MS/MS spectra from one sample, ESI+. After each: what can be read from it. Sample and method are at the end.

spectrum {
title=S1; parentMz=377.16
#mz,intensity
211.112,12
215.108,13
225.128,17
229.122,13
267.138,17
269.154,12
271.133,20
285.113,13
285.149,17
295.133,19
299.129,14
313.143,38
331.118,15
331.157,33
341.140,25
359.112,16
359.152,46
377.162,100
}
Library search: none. Formula: undetermined. RT = 4.7 min

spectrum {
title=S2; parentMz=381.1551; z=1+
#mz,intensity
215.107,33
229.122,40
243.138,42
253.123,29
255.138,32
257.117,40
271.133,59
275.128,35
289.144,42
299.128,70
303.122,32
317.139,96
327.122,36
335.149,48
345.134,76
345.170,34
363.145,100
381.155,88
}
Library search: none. Formula: undetermined. RT = 4.8 min

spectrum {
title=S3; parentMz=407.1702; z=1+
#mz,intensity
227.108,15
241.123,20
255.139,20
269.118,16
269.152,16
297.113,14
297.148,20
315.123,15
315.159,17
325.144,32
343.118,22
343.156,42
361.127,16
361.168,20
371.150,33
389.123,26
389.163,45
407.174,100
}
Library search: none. Formula: undetermined. RT = 4.7 min

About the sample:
Source given for the study: environmental samples
MS platform: Q Exactive
Material: seawater dissolved organic matter
Extract: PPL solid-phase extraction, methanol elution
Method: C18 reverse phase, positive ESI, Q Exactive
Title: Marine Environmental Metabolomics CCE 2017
